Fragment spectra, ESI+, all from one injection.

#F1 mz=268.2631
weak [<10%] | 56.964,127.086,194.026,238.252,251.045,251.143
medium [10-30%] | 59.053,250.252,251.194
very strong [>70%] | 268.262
Tentative composition C17H34NO+. Observed at 1.5 min.

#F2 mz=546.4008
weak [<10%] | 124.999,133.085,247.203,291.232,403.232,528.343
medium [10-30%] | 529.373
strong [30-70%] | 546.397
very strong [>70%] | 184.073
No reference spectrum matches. No formula scored well. Losses from the precursor: NH3 to 529.373. Observed at 1.5 min.

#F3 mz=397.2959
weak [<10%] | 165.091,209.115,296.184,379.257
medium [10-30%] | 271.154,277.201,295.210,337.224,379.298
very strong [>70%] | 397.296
Tentative composition C23H41O5+. Another ion of the same compound would help confirm this. Observed at 1.6 min.

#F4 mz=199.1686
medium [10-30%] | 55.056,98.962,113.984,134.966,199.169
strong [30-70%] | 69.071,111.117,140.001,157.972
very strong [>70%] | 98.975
Tentative composition C12H23O2+. The call may need more than this one scan. Observed at 1.6 min.

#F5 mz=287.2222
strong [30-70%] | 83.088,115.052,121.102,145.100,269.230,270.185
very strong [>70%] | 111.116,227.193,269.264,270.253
Tentative composition C16H31O4+. This scan alone may not settle the call. Observed at 1.6 min.

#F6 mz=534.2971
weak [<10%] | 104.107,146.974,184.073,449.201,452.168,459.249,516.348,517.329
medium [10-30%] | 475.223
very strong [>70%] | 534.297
C24H50KNO7P+; most likely C24H50NO7P as [M+K]+. No structure assigned. Confidence 0.81. Observed at 1.7 min.
Assigned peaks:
534.297: C24H50KNO7P+ precursor
475.223: C21H41KO7P+ loss of C3H9N
104.107: C5H14NO+

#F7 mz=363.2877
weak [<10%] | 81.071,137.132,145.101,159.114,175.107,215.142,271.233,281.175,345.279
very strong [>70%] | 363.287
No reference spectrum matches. No formula scored well. Low-mass fragments fit 145.101 C11H13+, 137.132 C10H17+. Observed at 1.7 min.

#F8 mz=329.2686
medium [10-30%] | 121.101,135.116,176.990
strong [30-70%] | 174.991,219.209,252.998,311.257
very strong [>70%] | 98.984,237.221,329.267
Composition C19H37O4+; not identified further. Observed at 1.9 min.

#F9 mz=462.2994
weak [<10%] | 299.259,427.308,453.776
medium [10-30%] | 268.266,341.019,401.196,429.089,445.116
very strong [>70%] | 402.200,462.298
Tentative composition C23H45NO6P+. Another ion of the same compound would help confirm this. Some main peaks are unassigned, so the spectrum may be mixed. Observed at 1.9 min.

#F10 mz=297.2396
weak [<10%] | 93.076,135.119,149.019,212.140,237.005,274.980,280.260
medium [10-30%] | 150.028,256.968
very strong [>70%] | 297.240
Tentative composition C16H34NaO3+. Another ion of the same compound would help confirm this. Observed at 2.0 min.

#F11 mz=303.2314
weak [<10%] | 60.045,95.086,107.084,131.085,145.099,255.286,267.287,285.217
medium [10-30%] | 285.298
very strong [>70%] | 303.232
Tentative composition C20H31O2+. Observed at 2.2 min.

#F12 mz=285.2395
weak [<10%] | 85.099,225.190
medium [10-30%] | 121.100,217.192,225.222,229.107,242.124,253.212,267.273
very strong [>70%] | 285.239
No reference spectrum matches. No formula scored well. Losses from the precursor: CH4O to 253.212. Observed at 2.2 min.

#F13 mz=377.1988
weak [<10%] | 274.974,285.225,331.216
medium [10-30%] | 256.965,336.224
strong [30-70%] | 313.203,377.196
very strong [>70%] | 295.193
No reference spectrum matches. Ranked ion formulas (unconfirmed): C20H30N2O3P+ 0.13. Observed at 2.3 min.

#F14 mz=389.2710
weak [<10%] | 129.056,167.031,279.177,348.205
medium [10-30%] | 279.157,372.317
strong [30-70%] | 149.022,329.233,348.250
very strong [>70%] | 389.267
Tentative composition C24H37O4+. This scan alone may not settle the call. Observed at 2.3 min.

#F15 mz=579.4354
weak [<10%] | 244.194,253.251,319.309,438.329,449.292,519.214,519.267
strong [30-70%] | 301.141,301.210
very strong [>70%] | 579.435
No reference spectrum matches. Ranked ion formulas (unconfirmed): C33H59N2O6+ 0.12. Observed at 2.3 min.

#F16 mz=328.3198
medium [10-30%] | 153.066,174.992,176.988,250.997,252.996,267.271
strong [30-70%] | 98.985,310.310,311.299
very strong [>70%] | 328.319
Tentative composition C20H42NO2+. This scan alone may not settle the call. Observed at 2.3 min.

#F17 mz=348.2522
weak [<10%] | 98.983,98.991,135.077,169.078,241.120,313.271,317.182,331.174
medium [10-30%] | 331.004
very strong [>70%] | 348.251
Tentative composition C19H35NNaO3+. Another ion of the same compound would help confirm this. Observed at 2.3 min.

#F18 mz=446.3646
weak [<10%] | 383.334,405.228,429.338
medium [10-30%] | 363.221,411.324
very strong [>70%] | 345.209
Tentative composition C28H48NO3+. Some main peaks are unassigned, so the spectrum may be mixed. Observed at 2.4 min.

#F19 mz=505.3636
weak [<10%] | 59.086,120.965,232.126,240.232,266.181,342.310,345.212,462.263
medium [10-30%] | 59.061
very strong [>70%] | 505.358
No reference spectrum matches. No formula scored well. Low-mass fragments fit 59.086 C4H11+, 59.061 C2H7N2+. Observed at 2.4 min.

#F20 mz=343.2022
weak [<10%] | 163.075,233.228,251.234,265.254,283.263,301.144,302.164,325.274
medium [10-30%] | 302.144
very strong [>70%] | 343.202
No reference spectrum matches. No formula scored well. Observed at 2.4 min.

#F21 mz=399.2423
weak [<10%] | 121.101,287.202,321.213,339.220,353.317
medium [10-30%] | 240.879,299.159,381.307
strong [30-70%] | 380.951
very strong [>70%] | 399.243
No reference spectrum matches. No formula scored well. Low-mass fragments fit 121.101 C9H13+. Observed at 2.5 min.

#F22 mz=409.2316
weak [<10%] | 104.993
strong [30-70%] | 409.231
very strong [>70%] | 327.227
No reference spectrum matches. Ranked ion formulas (unconfirmed): C21H33N2O6+ 0.09. Observed at 2.5 min.

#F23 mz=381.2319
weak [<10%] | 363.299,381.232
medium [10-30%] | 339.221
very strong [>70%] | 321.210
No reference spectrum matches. No formula scored well. Losses from the precursor: C2H2O to 339.221, C2H4O2 to 321.210. Observed at 2.6 min.

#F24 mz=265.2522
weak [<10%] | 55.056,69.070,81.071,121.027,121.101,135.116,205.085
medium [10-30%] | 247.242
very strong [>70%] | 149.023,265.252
Composition C18H33O+; not identified further. Some main peaks are unassigned, so the spectrum may be mixed. Observed at 2.8 min.

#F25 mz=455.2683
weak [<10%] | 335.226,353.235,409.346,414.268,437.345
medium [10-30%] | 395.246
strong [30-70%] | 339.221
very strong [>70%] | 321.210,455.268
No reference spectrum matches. Ranked ion formulas (unconfirmed): C21H45O6P2+ 0.18. Losses from the precursor: C2H4O2 to 395.246. Observed at 2.9 min.

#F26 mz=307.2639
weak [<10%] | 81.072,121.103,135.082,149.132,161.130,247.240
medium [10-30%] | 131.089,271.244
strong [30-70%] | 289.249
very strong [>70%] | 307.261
Composition C20H35O2+; not identified further. This scan alone may not settle the call. Observed at 2.9 min.

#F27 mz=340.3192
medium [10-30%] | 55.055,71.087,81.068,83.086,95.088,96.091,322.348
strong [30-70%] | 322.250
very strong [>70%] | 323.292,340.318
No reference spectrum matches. No formula scored well. Losses from the precursor: NH3 to 323.292. Low-mass fragments fit 83.086 C6H11+. Observed at 2.9 min.

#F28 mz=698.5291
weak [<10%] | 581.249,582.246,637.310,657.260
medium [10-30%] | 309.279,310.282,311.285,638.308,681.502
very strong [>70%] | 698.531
Tentative composition C36H74NO11+. The selected precursor is its M+2 isotope peak. Observed at 2.9 min.

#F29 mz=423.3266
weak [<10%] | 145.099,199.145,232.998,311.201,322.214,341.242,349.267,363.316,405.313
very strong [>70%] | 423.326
Tentative composition C29H43O2+. Observed at 2.9 min.

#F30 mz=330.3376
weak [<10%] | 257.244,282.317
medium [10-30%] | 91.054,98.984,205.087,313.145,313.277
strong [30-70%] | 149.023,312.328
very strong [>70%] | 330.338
Tentative composition C20H44NO2+. Observed at 3.1 min.

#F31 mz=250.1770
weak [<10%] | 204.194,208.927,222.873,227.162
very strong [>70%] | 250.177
Composition C13H25NNaO2+; not identified further. Another ion of the same compound would help confirm this. Observed at 3.1 min.

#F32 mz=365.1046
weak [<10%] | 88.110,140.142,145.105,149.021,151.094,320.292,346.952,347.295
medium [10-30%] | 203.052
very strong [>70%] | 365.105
C12H22NaO11+; most likely C12H22O11 as [M+Na]+. No structure assigned. Confidence 0.71. Observed at 3.1 min.
Assigned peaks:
365.105: C12H22NaO11+ precursor
203.052: C6H12NaO6+

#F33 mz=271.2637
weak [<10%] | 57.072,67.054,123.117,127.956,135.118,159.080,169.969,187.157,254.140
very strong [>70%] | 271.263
Tentative composition C17H35O2+. This scan alone may not settle the call. Observed at 3.2 min.

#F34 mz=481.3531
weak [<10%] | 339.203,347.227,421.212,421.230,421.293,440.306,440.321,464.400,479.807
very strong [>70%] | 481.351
Tentative composition C26H50NaO6+. Another ion of the same compound would help confirm this. Observed at 3.2 min.

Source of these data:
Organism: Homo sapiens
This injection: material: cells; dose: 200 uM; treatment: oleic acid; strain: Huh7 Lok cell line; method: QTOF positive mode; genotype: empty vector; time: 24 h; medium: delipidated serum DMEM
Data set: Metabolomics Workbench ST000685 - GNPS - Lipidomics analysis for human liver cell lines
Keywords: Metabolomics Workbench, ST000685, MS analysis
Repository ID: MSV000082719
